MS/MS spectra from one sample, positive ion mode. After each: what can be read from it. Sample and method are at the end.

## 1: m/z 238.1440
81.0688 10 / 91.0550 31 / 94.0653 24 / 95.0867 12 / 107.0521 14 / 107.0726 13 / 108.0804 44 C7H10N+ (loss of C6H10O3) / 109.0654 122 C7H9O+ (loss of C6H11NO2) / 109.0979 13 / 110.0687 11 / 117.0705 14 / 119.0857 50 C9H11+ (loss of C4H9NO3) / 120.0858 11 / 121.0884 44 / 135.1030 21 / 136.1116 224 C9H14N+ (loss of C4H6O3) / 137.0972 37 / 137.1169 27 / 138.0968 12 / 148.0762 164 C9H10NO+ (loss of C4H10O2) / 149.0808 33 / 150.1274 42 C10H16N+ (loss of C3H4O3) / 162.0911 14 / 178.1225 1000 C11H16NO+ (loss of C2H4O2) / 179.1263 98 / 238.1434 78 C13H20NO3+ (precursor)
Interpretation: C13H20NO3+; most likely C13H19NO3 as [M+H]+. No structure assigned. Estimated probability 0.86. Retention time: 5.4 min.

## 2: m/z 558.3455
121.1017 67 C9H13+ / 126.0223 199 C2H8NO3S+ / 133.1011 75 C10H13+ / 135.1171 68 C10H15+ / 145.1015 105 C11H13+ / 159.1170 155 C12H15+ / 161.1334 89 C12H17+ / 163.1488 70 C12H19+ / 175.1484 91 C13H19+ / 199.1478 86 C15H19+ / 213.1638 89 C16H21+ / 215.1805 96 C16H23+ / 221.1544 81 C14H21O2+ / 227.1805 109 C17H23+ / 241.1949 94 C18H25+ / 247.1712 68 / 250.1105 117 C10H20NO4S+ / 253.1947 128 C19H25+ / 255.2108 96 C19H27+ / 339.2696 115 / 357.2795 1000 C24H37O2+ / 358.2826 371 / 379.3002 359 C27H39O+ (loss of C2H13NO6S) / 380.3038 122 / 502.2987 75 / 504.3145 956 C29H46NO4S+ (loss of 3 H2O) / 505.3185 325 / 506.3168 94
Interpretation: Best ion formula, uncertain: C29H52NO7S+. Likely class: Steroids and steroid derivatives. Estimated probability 0.65. Retention time: 5.6 min.

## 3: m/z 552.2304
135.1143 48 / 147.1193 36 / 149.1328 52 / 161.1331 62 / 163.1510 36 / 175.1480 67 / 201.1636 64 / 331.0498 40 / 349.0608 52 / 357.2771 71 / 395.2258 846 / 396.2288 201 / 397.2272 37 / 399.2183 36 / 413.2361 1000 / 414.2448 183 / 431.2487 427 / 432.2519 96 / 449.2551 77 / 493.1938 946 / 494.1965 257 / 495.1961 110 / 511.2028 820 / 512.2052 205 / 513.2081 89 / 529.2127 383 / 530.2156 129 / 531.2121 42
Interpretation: Low-mass fragments fit 161.1331 C12H17+, 149.1328 C11H17+. Retention time: 5.6 min.

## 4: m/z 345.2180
123.0547 36 / 146.0601 388 C9H8NO+ (loss of C11H21NO2) / 147.0563 190 C8H7N2O+ (loss of C12H22O2) / 158.0585 43 / 160.0639 56 / 161.0698 145 / 162.0552 67 C9H8NO2+ (loss of C11H21NO) / 170.0590 67 / 172.0410 88 / 180.1013 38 / 184.0754 163 C12H10NO+ (loss of C8H19NO2) / 185.0758 95 / 186.0788 36 / 187.0875 87 C11H11N2O+ (loss of C9H18O2) / 198.0900 33 / 199.0872 79 C12H11N2O+ (loss of C8H18O2) / 201.0668 83 C11H9N2O2+ (loss of C9H20O) / 201.1023 33 / 205.0608 66 C10H9N2O3+ (loss of C10H20) / 206.0685 175 C10H10N2O3+• / 207.0750 63 / 216.0657 98 C12H10NO3+ (loss of C8H19N) / 219.0768 167 C11H11N2O3+ (loss of C9H18) / 284.2012 447 C19H26NO+ (loss of CH3NO2) / 285.1966 1000 C18H25N2O+ (loss of C2H4O2) / 286.2015 162 / 327.2100 36 / 345.2169 307 C20H29N2O3+ (precursor)
Interpretation: C20H29N2O3+; most likely C20H28N2O3 as [M+H]+. No structure assigned. Estimated probability 0.85. Retention time: 5.7 min.

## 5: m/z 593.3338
124.0757 64 C7H10NO+ / 164.0706 17 / 180.1021 1000 C10H14NO2+ / 181.1053 111 / 182.1074 11 / 303.1703 445 C17H23N2O3+ / 304.1736 94 / 343.1659 120 C19H23N2O4+ / 344.1720 84 / 345.1763 16 / 468.2484 80 C26H34N3O5+ (loss of C7H11NO) / 469.2534 26
Interpretation: [M+H]+ of C33H44N4O6; best candidate, uncertain: Urobilinogen, CCC1=C(C)C(Cc2[nH]c(Cc3[nH]c(CC4NC(=O)C(C)=C4CC)c(C)c3CCC(=O)O)c(CCC(=O)O)c2C)NC1=O. Estimated probability 0.69. Retention time: 5.8 min.
Chance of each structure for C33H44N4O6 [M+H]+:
- Urobilinogen, CCC1=C(C)C(Cc2[nH]c(Cc3[nH]c(CC4NC(=O)C(C)=C4CC)c(C)c3CCC(=O)O)c(CCC(=O)O)c2C)NC1=O: 69%
- CCC1=C(C)C(Cc2[nH]c(Cc3[nH]c(CC4NC(=O)C(CC)=C4C)c(C)c3CCC(=O)O)c(CCC(=O)O)c2C)NC1=O: 6%
- none of these: 25%

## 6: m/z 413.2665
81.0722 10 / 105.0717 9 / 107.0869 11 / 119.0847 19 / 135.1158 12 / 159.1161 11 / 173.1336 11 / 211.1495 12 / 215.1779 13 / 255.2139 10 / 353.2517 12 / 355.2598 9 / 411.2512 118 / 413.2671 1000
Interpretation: C24H38NaO4+; most likely C24H38O4 as [M+Na]+. No structure assigned. Retention time: 5.9 min.

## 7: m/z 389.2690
97.0651 530 C6H9O+ / 105.0707 358 C8H9+ / 107.0851 400 C8H11+ / 109.0645 1000 C7H9O+ / 119.0862 363 C9H11+ / 123.0807 413 C8H11O+ / 133.1016 470 C10H13+ / 145.1005 381 C11H13+ / 147.1174 609 C11H15+ / 159.1161 493 C12H15+ / 161.1326 530 C12H17+ / 171.1169 330 C13H15+ / 173.1313 266 / 183.1163 271 C14H15+ / 185.1315 269 C14H17+ / 197.1336 287 / 199.1491 306 C15H19+ (loss of C9H18O4) / 211.1487 305 C16H19+ (loss of C8H18O4) / 213.1652 647 / 215.1809 300 / 229.1561 303 / 309.2601 485 / 327.2666 290 / 335.2388 521 / 337.2521 366 / 353.2489 909 C24H33O2+ (loss of 2 H2O) / 355.2633 436 / 371.2601 775
Interpretation: C24H37O4+; most likely C24H36O4 as [M+H]+. No structure assigned. Likely class: Steroids and steroid derivatives. Estimated probability 0.82. Retention time: 5.9 min.
Chance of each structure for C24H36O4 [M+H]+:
- 12beta-Hydroxy-3-oxochol-4-en-24-oic Acid, CC(CCC(=O)O)C1CCC2C3CCC4=CC(=O)CCC4(C)C3CC(O)C12C: 23%
- 7alpha-hydroxy-3-oxochol-4-en-24-oate, CC(CCC(=O)O)C1CCC2C3C(O)CC4=CC(=O)CCC4(C)C3CCC12C: 11%
- 6beta-Hydroxy-3-oxochol-4-en-24-oic Acid, CC(CCC(=O)O)C1CCC2C3CC(O)C4=CC(=O)CCC4(C)C3CCC12C: 6%
- CC(CCC(=O)O)C1CCC2C3CCC4=CC(=O)CCC4(C)C3(O)CCC12C: 4%
- 3beta-Hydroxy-19-oxochol-5-en-24-oic Acid, CC(CCC(=O)O)C1CCC2C3CC=C4CC(O)CCC4(C=O)C3CCC12C: 3%
- none of these: 53%

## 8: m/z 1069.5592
127.0384 86 C6H7O3+ / 129.0542 58 C6H9O3+ / 141.0182 86 C6H5O4+ / 145.0494 305 C6H9O4+ / 147.0638 55 / 159.0297 42 C6H7O5+ / 177.1633 39 / 189.1633 50 C14H21+ / 191.1801 63 C14H23+ / 201.1646 71 C15H21+ / 203.1802 73 C15H23+ / 205.1604 47 / 207.1741 40 / 215.1794 36 / 217.1951 100 C16H25+ / 365.3198 78 C27H41+ / 405.3521 221 C30H45+ / 406.3552 79 / 423.3621 1000 C30H47O+ / 424.3682 326 / 425.3667 32 / 441.3747 45 / 549.4006 32 / 567.4042 130 / 568.4077 42 / 581.3832 83 / 599.3904 89 / 600.3911 40
Interpretation: Likely Soyasaponin bg, CC1=C(O)C(=O)CC(OC2CC(C)(C)CC3C4=CCC5C6(C)CCC(OC7OC(C(=O)O)C(O)C(O)C7OC7OC(CO)C(O)C(O)C7OC7OC(C)C(O)C(O)C7O)C(C)(CO)C6CCC5(C)C4(C)CCC23C)O1 or a close isomer (C54H84O21, [M+H]+). Estimated probability 0.71. Retention time: 6.0 min.
Chance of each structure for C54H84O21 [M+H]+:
- Soyasaponin bg, CC1=C(O)C(=O)CC(OC2CC(C)(C)CC3C4=CCC5C6(C)CCC(OC7OC(C(=O)O)C(O)C(O)C7OC7OC(CO)C(O)C(O)C7OC7OC(C)C(O)C(O)C7O)C(C)(CO)C6CCC5(C)C4(C)CCC23C)O1: 71%
- none of these: 29%

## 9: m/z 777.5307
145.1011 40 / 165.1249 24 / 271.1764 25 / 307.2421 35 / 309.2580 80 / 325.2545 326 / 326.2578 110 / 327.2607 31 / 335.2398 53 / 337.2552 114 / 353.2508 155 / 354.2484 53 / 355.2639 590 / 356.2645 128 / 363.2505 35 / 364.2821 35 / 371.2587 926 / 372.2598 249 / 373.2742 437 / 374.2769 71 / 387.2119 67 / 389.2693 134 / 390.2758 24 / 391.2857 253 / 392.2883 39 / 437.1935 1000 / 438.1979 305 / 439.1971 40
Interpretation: Ion formula C48H73O8+; adduct and structure open. This scan alone may not settle the call. Retention time: 6.1 min.

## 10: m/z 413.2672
85.0285 129 C4H5O2+ / 105.0685 112 / 107.0862 97 C8H11+ / 119.0842 161 / 121.1000 109 / 131.0858 111 C10H11+ / 135.1164 138 C10H15+ / 145.1015 259 C11H13+ / 147.1157 161 / 149.1338 120 / 159.1165 238 C12H15+ / 161.1335 139 C12H17+ / 187.1471 121 / 199.1497 107 / 213.1625 237 / 215.1802 127 C16H23+ (loss of C8H15NaO4) / 227.1806 93 / 229.1918 117 / 235.1690 92 C15H23O2+ (loss of C9H15NaO2) / 253.1969 110 / 255.2112 115 C19H27+ (loss of C5H11NaO4) / 275.2005 112 C18H27O2+ (loss of C6H11NaO2) / 289.2170 138 C19H29O2+ (loss of C5H9NaO2) / 355.2609 182 C22H36NaO2+ (loss of C2H2O2) / 357.2769 175 C22H38NaO2+ (loss of C2O2) / 397.3100 643 / 411.2238 95 / 413.2659 1000 C24H38NaO4+ (precursor)
Interpretation: C24H38NaO4+; most likely C24H38O4 as [M+Na]+. No structure assigned. Likely class: Steroids and steroid derivatives. Estimated probability 0.73. Retention time: 6.4 min.
Chance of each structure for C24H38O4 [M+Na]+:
- Apocholic acid, CC(CCC(=O)O)C1CCC2=C3CCC4CC(O)CCC4(C)C3CC(O)C21C: 29%
- 7alpha,12alpha-Dihydroxy-5beta-chol-2-en-24-oic Acid, CC(CCC(=O)O)C1CCC2C3C(O)CC4CC=CCC4(C)C3CC(O)C12C: 5%
- none of these: 66%

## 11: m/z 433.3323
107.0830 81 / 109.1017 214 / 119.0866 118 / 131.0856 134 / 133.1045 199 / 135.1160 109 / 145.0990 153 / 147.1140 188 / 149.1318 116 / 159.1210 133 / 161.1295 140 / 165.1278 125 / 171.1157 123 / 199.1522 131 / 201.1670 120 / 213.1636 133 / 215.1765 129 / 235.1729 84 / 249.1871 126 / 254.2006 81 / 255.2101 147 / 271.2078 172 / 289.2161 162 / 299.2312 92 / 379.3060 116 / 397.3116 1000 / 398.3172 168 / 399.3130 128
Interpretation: Ion formula C27H45O4+; adduct and structure open. Retention time: 6.8 min.

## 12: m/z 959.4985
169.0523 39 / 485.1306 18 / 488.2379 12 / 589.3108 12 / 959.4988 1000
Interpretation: Ion formula C49H76NaO17+; adduct and structure open. Another ion of the same compound would help confirm this. Retention time: 6.9 min.

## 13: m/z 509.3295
136.0871 31 / 165.0914 609 C10H13O2+ / 166.0925 47 / 205.1214 302 / 206.1236 37 / 245.0481 1000 C10H13O5S+ / 246.0508 102 / 247.0480 37 / 285.0783 232 C13H17O5S+
Interpretation: C29H49O5S+; most likely C29H48O5S as [M+H]+. No structure assigned. Estimated probability 0.88. Retention time: 7.0 min.
Chance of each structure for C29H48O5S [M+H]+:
- Cc1c(C)c2c(c(C)c1OS(=O)(=O)O)CCC(C)(C=CCC(C)CCCC(C)CCCC(C)C)O2 (in silico): 10%
- none of these: 90%

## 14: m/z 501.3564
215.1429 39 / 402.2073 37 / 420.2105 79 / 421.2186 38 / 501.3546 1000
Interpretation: Best ion formula, uncertain: C29H50NaO5+. This scan alone may not settle the call. Retention time: 7.0 min.

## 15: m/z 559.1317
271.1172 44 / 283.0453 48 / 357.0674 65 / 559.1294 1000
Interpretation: Likely siloxane background ion. This scan alone may not settle the call. Estimated probability 0.93. Retention time: 8.7 min.

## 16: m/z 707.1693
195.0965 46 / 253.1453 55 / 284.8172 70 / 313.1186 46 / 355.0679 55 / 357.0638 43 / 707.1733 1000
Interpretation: Likely siloxane background ion. This scan alone may not settle the call. Estimated probability 0.93. Retention time: 9.7 min.

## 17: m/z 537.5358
97.0319 50 / 123.0410 72 / 184.8908 139 / 237.1106 70 / 281.2935 182 / 282.2791 1000 C18H36NO+ / 283.2827 221 / 299.3038 173 / 318.7940 67 / 363.7900 49 / 497.2748 46 / 535.3304 55 / 537.5314 56 C34H69N2O2+ (precursor)
Interpretation: Tentatively N-[2-(hexadecanoylamino)ethyl]hexadecanamide, CCCCCCCCCCCCCCCC(=O)NCCNC(=O)CCCCCCCCCCCCCCC or a related isomer (C34H68N2O2, [M+H]+). This scan alone may not settle the call. Estimated probability 0.59. Retention time: 9.7 min.
Chance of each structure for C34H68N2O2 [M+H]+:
- N-[2-(hexadecanoylamino)ethyl]hexadecanamide, CCCCCCCCCCCCCCCC(=O)NCCNC(=O)CCCCCCCCCCCCCCC: 59%
- none of these: 41%

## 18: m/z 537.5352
109.0999 58 / 251.1294 60 / 281.2937 141 / 282.2789 1000 C18H36NO+ / 283.2831 189 / 284.8066 51 / 299.3062 248 C18H39N2O+ / 300.3103 58 / 318.7907 71 / 336.8011 60 / 349.1689 58 / 363.7921 81 / 365.1739 68 / 499.2750 70
Interpretation: Tentatively N-[2-(hexadecanoylamino)ethyl]hexadecanamide, CCCCCCCCCCCCCCCC(=O)NCCNC(=O)CCCCCCCCCCCCCCC or a related isomer (C34H68N2O2, [M+H]+). Likely class: Fatty Acyls. Estimated probability 0.63. Retention time: 9.9 min.
Chance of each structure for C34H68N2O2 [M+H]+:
- N-[2-(hexadecanoylamino)ethyl]hexadecanamide, CCCCCCCCCCCCCCCC(=O)NCCNC(=O)CCCCCCCCCCCCCCC: 63%
- none of these: 37%

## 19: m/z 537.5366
177.0892 61 / 280.8629 45 / 281.2931 263 / 282.2782 1000 C18H36NO+ / 283.2833 201 / 293.1385 44 / 299.3051 144 C18H39N2O+ / 300.3064 75 / 318.7840 117 / 351.1758 50 / 363.7875 98 / 381.7993 108 / 408.7849 115 / 426.8083 88 / 453.7751 61 / 471.7885 64 / 535.2819 53 / 535.3172 50
Interpretation: Tentatively N-[2-(hexadecanoylamino)ethyl]hexadecanamide, CCCCCCCCCCCCCCCC(=O)NCCNC(=O)CCCCCCCCCCCCCCC or a related isomer (C34H68N2O2, [M+H]+). Estimated probability 0.62. Retention time: 10.1 min.
Chance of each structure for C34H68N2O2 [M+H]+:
- N-[2-(hexadecanoylamino)ethyl]hexadecanamide, CCCCCCCCCCCCCCCC(=O)NCCNC(=O)CCCCCCCCCCCCCCC: 62%
- none of these: 38%

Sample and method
Sample origin: Acinonyx jubatus
Acquired on: maXis
Sample: health: healthy; method: C18 positive ESI maXis; treatment: diet change to new meat diet; time: DAY 4; material: feces
Study: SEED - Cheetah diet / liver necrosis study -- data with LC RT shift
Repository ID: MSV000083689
